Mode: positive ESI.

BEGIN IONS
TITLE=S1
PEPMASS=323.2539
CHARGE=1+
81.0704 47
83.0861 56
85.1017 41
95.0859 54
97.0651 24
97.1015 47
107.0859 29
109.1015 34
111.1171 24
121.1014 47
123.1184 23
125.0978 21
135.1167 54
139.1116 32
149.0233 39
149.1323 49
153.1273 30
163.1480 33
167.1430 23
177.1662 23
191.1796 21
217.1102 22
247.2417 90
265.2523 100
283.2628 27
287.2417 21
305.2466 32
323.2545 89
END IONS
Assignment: Low-mass fragments fit 121.1014 C9H13+, 111.1171 C8H15+, 109.1015 C8H13+, 107.0859 C8H11+, 97.1015 C7H13+, 97.0651 C6H9O+, 95.0859 C7H11+, 85.1017 C6H13+, 83.0861 C6H11+, 81.0704 C6H9+. RT = 6.9 min

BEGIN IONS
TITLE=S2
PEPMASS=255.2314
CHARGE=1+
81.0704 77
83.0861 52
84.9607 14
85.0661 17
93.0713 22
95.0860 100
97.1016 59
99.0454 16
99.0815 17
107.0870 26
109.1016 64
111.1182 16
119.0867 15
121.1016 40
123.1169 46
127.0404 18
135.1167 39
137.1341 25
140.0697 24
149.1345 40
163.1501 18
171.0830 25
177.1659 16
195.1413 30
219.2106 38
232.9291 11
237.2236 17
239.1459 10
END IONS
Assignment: Candidate ion formulas, none certain: C16H31O2+, score 0.88. Under C16H31O2+: fragments: 219.2106 C16H27+, 135.1167 C10H15+, 123.1169 C9H15+, 121.1016 C9H13+, 119.0867 C9H11+, 111.1182 C8H15+, 109.1016 C8H13+, 99.0815 C6H11O+, 99.0454 C5H7O2+, 97.1016 C7H13+, 95.0860 C7H11+, 85.0661 C5H9O+, 83.0861 C6H11+, 81.0704 C6H9+. Precursor loses 2 H2O to 219.2106. RT = 6.6 min

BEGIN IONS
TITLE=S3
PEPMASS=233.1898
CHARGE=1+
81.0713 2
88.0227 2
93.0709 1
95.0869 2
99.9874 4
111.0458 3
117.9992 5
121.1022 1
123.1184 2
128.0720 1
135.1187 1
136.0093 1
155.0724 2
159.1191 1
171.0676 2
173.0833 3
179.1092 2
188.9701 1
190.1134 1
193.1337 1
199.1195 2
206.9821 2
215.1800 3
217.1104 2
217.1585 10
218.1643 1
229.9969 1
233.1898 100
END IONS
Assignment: Best ion formula, uncertain: C16H25O+. This scan alone may not settle the call. RT = 6.8 min

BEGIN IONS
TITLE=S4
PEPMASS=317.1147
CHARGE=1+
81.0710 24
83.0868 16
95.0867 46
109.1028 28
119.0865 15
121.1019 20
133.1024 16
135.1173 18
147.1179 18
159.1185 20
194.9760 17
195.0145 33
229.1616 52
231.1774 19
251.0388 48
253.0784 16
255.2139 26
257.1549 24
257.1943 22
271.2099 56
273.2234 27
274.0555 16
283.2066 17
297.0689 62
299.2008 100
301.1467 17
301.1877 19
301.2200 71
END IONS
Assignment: Low-mass fragments fit 147.1179 C11H15+, 135.1173 C10H15+, 133.1024 C10H13+, 121.1019 C9H13+, 119.0865 C9H11+. RT = 6.6 min

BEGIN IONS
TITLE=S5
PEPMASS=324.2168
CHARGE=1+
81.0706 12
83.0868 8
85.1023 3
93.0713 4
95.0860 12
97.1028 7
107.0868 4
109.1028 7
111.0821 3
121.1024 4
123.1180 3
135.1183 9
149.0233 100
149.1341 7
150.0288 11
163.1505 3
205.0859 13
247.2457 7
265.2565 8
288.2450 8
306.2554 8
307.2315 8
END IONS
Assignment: Tentatively Dipentyl phthalate, CCCCCOC(=O)c1ccccc1C(=O)OCCCCC or a related isomer (C18H26O4, [M+NH4]+). This scan alone may not settle the call. RT = 6.7 min.
Peak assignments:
  149.0233 C8H5O3+
  135.1183 C10H15+
  121.1024 C9H13+
  95.0860 C7H11+
  83.0868 C6H11+
  81.0706 C6H9+

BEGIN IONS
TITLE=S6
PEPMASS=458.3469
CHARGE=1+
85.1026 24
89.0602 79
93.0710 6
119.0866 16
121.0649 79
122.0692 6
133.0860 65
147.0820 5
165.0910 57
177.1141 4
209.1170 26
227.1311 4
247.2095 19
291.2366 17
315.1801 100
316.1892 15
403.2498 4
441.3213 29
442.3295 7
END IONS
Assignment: Ion formula C25H48NO6+; adduct and structure open. RT = 6.8 min.
Peak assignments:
  441.3213 C25H45O6+
  165.0910 C10H13O2+
  147.0820 C10H11O+
  121.0649 C8H9O+
  119.0866 C9H11+
  93.0710 C7H9+

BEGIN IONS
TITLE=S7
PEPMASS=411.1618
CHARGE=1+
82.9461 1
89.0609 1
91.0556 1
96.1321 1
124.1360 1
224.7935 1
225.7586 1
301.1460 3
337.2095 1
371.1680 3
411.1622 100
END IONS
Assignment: Best ion formula, uncertain: C18H28NaO9+. This ion alone may not settle the call. RT = 6.6 min

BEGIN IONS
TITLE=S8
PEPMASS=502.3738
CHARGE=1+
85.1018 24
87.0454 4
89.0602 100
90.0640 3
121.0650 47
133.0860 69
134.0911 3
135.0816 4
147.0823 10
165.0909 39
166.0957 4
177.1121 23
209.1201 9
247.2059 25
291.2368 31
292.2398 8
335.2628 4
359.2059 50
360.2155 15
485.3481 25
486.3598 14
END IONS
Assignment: Tentatively CCCCCCCCCc1ccc(OCCOCCOCCOCCOCCOCCO)cc1 or a related isomer (C27H48O7, [M+NH4]+). RT = 6.7 min.
Candidates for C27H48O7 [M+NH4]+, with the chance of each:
  CCCCCCC(C)(C)c1ccc(OCCOCCOCCOCCOCCOCCO)cc1, p=0.21
  CCCCCCCCCc1ccc(OCCOCCOCCOCCOCCOCCO)cc1, p=0.14
  none of these, p=0.65
Peak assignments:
  485.3481 C27H49O7+
  247.2059 C17H27O+
  165.0909 C10H13O2+
  121.0650 C8H9O+
  85.1018 C6H13+

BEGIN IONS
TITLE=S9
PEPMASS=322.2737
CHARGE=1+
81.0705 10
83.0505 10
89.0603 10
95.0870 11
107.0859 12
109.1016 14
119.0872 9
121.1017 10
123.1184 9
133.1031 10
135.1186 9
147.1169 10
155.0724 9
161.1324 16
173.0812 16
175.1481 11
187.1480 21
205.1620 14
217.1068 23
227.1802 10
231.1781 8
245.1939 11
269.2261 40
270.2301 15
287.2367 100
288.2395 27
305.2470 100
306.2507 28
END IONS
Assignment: Ion C20H36NO2+, likely [M+NH4]+ of C20H32O2; structure open. RT = 6.6 min

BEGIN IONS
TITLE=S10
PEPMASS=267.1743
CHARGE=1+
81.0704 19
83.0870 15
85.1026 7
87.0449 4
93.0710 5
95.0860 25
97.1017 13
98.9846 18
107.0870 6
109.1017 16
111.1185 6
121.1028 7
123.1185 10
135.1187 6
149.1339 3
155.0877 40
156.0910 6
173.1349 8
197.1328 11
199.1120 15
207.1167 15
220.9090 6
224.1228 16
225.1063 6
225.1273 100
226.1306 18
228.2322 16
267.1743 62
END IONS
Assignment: Precursor loses C5H8 to 199.1120. Low-mass fragments fit 109.1017 C8H13+, 97.1017 C7H13+, 95.0860 C7H11+, 81.0704 C6H9+. RT = 6.7 min

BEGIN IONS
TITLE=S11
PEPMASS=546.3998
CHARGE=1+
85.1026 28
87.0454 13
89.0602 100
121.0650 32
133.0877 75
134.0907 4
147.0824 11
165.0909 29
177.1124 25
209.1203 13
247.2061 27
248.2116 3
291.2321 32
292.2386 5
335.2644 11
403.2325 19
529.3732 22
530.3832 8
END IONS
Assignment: Tentatively CCCCCCCCCc1ccc(OCCOCCOCCOCCOCCOCCOCCO)cc1 or a related isomer (C29H52O8, [M+NH4]+). RT = 6.7 min.
Candidates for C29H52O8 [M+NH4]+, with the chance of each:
  CCCCCCCCCc1ccc(OCCOCCOCCOCCOCCOCCOCCO)cc1, p=0.22
  CCCCCCC(C)(C)c1ccc(OCCOCCOCCOCCOCCOCCOCCO)cc1, p=0.18
  none of these, p=0.60
Peak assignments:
  291.2321 C19H31O2+
  247.2061 C17H27O+
  209.1203 C15H15N+•
  165.0909 C10H13O2+
  121.0650 C8H9O+
  87.0454 C4H7O2+

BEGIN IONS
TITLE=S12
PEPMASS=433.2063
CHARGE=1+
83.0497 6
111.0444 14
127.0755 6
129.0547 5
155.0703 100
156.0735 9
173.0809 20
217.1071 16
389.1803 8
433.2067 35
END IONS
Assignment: Tentatively 1,4,7,14,17,20-hexaoxacyclohexacosane-8,13,21,26-tetrone, O=C1CCCCC(=O)OCCOCCOC(=O)CCCCC(=O)OCCOCCO1 (C20H32O10, [M+H]+). RT = 6.7 min.
Candidates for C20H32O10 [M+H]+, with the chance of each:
  1,4,7,14,17,20-hexaoxacyclohexacosane-8,13,21,26-tetrone, O=C1CCCCC(=O)OCCOCCOC(=O)CCCCC(=O)OCCOCCO1, p=0.67
  none of these, p=0.33
Peak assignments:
  433.2067 C20H33O10+ precursor
  217.1071 C10H17O5+
  173.0809 C8H13O4+
  155.0703 C8H11O3+
  129.0547 C6H9O3+
  127.0755 C7H11O2+
  111.0444 C6H7O2+
  83.0497 C5H7O+

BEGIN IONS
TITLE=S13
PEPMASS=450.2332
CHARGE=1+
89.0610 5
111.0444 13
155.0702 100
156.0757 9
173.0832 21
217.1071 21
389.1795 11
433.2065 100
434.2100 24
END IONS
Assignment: Ion formula C20H36NO10+; adduct and structure open. RT = 6.8 min

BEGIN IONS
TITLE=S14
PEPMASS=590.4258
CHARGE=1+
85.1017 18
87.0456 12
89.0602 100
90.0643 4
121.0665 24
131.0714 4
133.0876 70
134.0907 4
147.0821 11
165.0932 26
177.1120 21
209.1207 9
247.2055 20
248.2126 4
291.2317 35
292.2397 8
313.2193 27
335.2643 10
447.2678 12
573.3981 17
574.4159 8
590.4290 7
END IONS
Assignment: Ion formula C31H60NO9+; adduct and structure open. This scan alone may not settle the call. RT = 6.7 min

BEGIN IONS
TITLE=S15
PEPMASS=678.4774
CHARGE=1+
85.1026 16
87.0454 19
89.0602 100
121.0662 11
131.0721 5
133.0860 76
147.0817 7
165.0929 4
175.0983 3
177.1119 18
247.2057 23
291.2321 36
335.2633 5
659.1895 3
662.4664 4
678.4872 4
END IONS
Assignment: Tentatively CCCCCCCCCc1ccc(OCCOCCOCCOCCOCCOCCOCCOCCOCCOCCO)cc1 or a related isomer (C35H64O11, [M+NH4]+). RT = 6.7 min.
Candidates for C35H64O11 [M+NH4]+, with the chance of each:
  CCCCCCCCCc1ccc(OCCOCCOCCOCCOCCOCCOCCOCCOCCOCCO)cc1, p=0.18
  CCCCCCC(C)(C)c1ccc(OCCOCCOCCOCCOCCOCCOCCOCCOCCOCCO)cc1, p=0.14
  CC(C)CC(C)CC(C)c1ccc(OCCOCCOCCOCCOCCOCCOCCOCCOCCOCCO)cc1, p=0.06
  none of these, p=0.62
Peak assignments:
  678.4872 C35H68NO11+ precursor
  291.2321 C19H31O2+
  247.2057 C17H27O+
  177.1119 C8H17O4+
  147.0817 C10H11O+
  133.0860 C6H13O3+
  121.0662 C8H9O+
  89.0602 C4H9O2+
  87.0454 C4H7O2+

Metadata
Organism or sample type: Homo sapiens
Acquired on: Q Exactive
Study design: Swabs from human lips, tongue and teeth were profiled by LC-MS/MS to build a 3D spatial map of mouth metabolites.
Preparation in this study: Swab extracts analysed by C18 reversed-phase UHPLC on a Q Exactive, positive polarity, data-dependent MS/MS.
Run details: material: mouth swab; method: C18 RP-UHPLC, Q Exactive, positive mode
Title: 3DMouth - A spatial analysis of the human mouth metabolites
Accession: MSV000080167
